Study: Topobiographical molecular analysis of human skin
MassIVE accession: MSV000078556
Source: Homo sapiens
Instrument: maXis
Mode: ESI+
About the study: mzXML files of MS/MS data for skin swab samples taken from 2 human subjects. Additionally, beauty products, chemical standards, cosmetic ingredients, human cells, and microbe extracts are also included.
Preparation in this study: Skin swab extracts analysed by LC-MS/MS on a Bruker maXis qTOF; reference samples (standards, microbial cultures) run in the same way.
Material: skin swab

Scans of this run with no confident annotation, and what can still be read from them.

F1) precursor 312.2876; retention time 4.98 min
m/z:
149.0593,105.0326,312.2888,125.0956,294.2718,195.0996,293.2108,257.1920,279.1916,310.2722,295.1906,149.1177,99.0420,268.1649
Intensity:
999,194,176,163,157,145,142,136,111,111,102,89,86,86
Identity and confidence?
Tentative composition C19H38NO2+. This ion alone may not settle the call.

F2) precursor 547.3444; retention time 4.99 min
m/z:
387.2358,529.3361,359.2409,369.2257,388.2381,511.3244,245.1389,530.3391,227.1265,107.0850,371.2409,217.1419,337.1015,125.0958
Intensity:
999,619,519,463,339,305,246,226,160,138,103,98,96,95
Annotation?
Tentative composition C28H51O10+.
Peak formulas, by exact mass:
107.0850: C8H11+
125.0958: C8H13O+
217.1419: C11H21O4+
227.1265: C12H19O4+
245.1389: C12H21O5+
359.2409: C19H35O6+ loss of C9H16O4
369.2257: C20H33O6+ loss of C8H18O4
371.2409: C20H35O6+ loss of C8H16O4
387.2358: C20H35O7+ loss of C8H16O3
511.3244: C28H47O8+ loss of 2 H2O
529.3361: C28H49O9+ loss of H2O

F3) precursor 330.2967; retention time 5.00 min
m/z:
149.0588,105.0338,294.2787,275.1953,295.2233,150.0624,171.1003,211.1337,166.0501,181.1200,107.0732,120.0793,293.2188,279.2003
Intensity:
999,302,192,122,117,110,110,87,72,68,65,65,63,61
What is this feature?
Tentative composition C19H40NO3+. This scan alone may not settle the call.

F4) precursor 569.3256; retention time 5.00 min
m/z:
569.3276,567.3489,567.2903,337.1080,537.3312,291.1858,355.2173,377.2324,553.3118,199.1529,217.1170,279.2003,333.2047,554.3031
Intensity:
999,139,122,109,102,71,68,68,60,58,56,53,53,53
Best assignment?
Tentative composition C28H50NaO10+. This ion alone may not settle the call.

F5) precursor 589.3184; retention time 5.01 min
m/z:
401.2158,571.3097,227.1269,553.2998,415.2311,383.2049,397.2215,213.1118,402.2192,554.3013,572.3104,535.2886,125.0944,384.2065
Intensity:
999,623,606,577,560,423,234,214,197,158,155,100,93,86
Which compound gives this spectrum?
Tentative composition C29H49O12+.
Peak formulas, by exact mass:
125.0944: C8H13O+
213.1118: C11H17O4+
227.1269: C12H19O4+
383.2049: C20H31O7+
397.2215: C21H33O7+ loss of C8H16O5
401.2158: C20H33O8+ loss of C9H16O4
415.2311: C21H35O8+ loss of C8H14O4
535.2886: C29H43O9+ loss of 3 H2O
553.2998: C29H45O10+ loss of 2 H2O
571.3097: C29H47O11+ loss of H2O

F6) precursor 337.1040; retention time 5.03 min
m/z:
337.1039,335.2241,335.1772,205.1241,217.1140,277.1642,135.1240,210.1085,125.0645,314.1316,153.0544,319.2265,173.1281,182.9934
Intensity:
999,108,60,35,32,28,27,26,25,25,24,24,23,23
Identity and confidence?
Tentative composition C18H18NaO5+. This ion alone may not settle the call.

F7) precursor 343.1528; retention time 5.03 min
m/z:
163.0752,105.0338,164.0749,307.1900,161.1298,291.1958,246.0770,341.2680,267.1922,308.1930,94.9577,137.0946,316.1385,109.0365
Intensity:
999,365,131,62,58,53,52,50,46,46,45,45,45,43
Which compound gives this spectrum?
[M+H]+ of C20H22O5; best candidate, uncertain: Di(propylene glycol) dibenzoate, CC(COCC(C)OC(=O)c1ccccc1)OC(=O)c1ccccc1. Likely class: Benzene and substituted derivatives. (p = 0.52).
Possible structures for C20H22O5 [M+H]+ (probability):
Di(propylene glycol) dibenzoate, CC(COCC(C)OC(=O)c1ccccc1)OC(=O)c1ccccc1 0.52
2-(2-benzoyloxypropoxy)propyl benzoate, CC(COC(=O)c1ccccc1)OCC(C)OC(=O)c1ccccc1 0.09
3-(3-benzoyloxypropoxy)propyl benzoate, O=C(OCCCOCCCOC(=O)c1ccccc1)c1ccccc1 0.07
3-(2-benzoyloxypropoxy)propyl benzoate, CC(COCCCOC(=O)c1ccccc1)OC(=O)c1ccccc1 0.03
other 0.29
Peak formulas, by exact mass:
105.0338: C7H5O+
137.0946: C9H13O+
161.1298: C12H17+ loss of C8H6O5
163.0752: C10H11O2+ loss of C10H12O3

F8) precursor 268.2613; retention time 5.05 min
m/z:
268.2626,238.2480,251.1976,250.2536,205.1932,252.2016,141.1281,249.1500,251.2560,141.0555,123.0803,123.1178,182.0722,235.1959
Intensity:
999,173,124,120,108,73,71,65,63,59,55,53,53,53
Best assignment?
Tentative composition C17H34NO+. This scan alone may not settle the call.

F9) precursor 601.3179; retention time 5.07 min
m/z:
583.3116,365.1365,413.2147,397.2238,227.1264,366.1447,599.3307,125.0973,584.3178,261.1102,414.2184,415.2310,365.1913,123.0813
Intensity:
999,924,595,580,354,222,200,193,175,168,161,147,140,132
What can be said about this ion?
Tentatively (AA-BD)3 cyclic, O=C1CCCCC(=O)OCCCCOC(=O)CCCCC(=O)OCCCCOC(=O)CCCCC(=O)OCCCCO1 or a related isomer (C30H48O12, [M+H]+). This scan alone may not settle the call. (p = 0.59).
Possible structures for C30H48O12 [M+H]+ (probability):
(AA-BD)3 cyclic, O=C1CCCCC(=O)OCCCCOC(=O)CCCCC(=O)OCCCCOC(=O)CCCCC(=O)OCCCCO1 0.35
other 0.65
Peak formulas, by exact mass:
123.0813: C8H11O+
125.0973: C8H13O+
227.1264: C12H19O4+
261.1102: C15H17O4+
365.1913: C20H29O6+
397.2238: C21H33O7+
413.2147: C21H33O8+ loss of C9H16O4
415.2310: C21H35O8+ loss of C9H14O4
583.3116: C30H47O11+ loss of H2O

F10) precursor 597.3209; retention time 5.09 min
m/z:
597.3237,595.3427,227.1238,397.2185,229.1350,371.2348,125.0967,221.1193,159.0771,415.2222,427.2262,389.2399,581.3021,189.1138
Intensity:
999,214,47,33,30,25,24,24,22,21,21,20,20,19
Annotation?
Ion formula C29H50NaO11+; adduct and structure open. This ion alone may not settle the call.

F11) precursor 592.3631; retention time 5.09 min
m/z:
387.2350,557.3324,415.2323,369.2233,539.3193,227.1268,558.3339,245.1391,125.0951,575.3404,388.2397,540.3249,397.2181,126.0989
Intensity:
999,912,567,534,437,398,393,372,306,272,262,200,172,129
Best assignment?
Tentative composition C29H54NO11+. This scan alone may not settle the call. (p = 0.83).
Peak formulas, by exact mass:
125.0951: C8H13O+
227.1268: C12H19O4+
369.2233: C20H33O6+
387.2350: C20H35O7+
415.2323: C21H35O8+ loss of C8H19NO3
539.3193: C29H47O9+ loss of 2 H2O + NH3
557.3324: C29H49O10+ loss of H2O + NH3
575.3404: C29H51O11+ loss of NH3

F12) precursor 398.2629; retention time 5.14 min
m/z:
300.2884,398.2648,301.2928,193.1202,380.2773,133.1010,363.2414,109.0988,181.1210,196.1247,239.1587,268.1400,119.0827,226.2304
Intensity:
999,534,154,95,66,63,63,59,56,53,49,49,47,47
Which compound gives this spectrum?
Tentatively the lipid SPBP 18:0;O3 (C18H40NO6P, [M+H]+). (p = 0.52).
Peak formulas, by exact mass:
109.0988: C8H13+
133.1010: C10H13+
181.1210: C11H17O2+
193.1202: C12H17O2+
300.2884: C18H38NO2+ loss of H3PO4
398.2648: C18H41NO6P+ precursor

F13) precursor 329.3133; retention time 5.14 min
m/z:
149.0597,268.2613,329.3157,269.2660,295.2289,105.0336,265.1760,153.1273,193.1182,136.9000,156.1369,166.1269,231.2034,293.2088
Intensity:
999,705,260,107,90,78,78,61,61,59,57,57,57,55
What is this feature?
Tentative composition C19H41N2O2+. This scan alone may not settle the call.

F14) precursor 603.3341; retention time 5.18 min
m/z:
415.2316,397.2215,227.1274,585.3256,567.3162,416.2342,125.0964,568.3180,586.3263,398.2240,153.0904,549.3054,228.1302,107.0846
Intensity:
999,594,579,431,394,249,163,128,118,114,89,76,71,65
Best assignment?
Tentative composition C30H51O12+.
Peak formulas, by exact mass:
107.0846: C8H11+
125.0964: C8H13O+
153.0904: C9H13O2+
227.1274: C12H19O4+
397.2215: C21H33O7+
415.2316: C21H35O8+ loss of C9H16O4
549.3054: C30H45O9+ loss of 3 H2O
567.3162: C30H47O10+ loss of 2 H2O
585.3256: C30H49O11+ loss of H2O

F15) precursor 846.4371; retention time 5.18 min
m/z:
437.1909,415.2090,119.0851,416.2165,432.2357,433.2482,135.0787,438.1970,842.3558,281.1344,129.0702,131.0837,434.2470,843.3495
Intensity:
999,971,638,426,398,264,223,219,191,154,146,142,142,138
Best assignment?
Tentative composition C48H64NO12+. This ion alone may not settle the call. (p = 0.72).
Peak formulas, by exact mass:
119.0851: C9H11+
129.0702: C10H9+
131.0837: C10H11+
135.0787: C9H11O+
281.1344: C15H21O5+
415.2090: C24H31O6+
432.2357: C24H34NO6+
433.2482: C32H33O+
